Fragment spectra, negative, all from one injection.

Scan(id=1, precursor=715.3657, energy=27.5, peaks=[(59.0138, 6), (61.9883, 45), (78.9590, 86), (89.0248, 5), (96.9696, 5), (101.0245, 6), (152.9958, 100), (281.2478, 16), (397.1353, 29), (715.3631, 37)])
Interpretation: Small ions: 101.0245 C4H5O3-, 89.0248 C3H5O3-, 59.0138 C2H3O2-. No formula scored well. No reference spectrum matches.

Scan(id=2, precursor=715.3908, energy=27.5, peaks=[(59.0138, 47, "C2H3O2-"), (61.9883, 31), (71.0138, 10, "C3H3O2-"), (85.0295, 5, "C4H5O2-"), (101.0244, 7, "C4H5O3-"), (113.0243, 4, "C5H5O3-"), (120.0581, 25, "C8H8O-•"), (135.0816, 100, "C9H11O-"), (136.0849, 4), (457.2804, 41), (458.2835, 6), (475.2905, 40), (476.2937, 7), (593.3697, 7, "C33H53O9-"), (611.3809, 8, "C33H55O10-"), (619.2331, 9), (631.2314, 4), (667.2532, 7), (671.3983, 11), (679.2542, 9)])
Interpretation: Best ion formula, uncertain: C36H59O14-. Estimated probability 0.88.

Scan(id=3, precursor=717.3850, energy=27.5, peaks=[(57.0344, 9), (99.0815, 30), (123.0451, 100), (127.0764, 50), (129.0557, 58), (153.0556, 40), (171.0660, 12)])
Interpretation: Small ions: 129.0557 C6H9O3-, 127.0764 C7H11O2-, 123.0451 C7H7O2-, 99.0815 C6H11O-, 57.0344 C3H5O-. No formula scored well. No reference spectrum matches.

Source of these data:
Species named by the depositors: Bletilla striata
MS platform: Q Exactive
Title: Reference metabolome of Bletilla striata, several tissues, redundant spectra removed
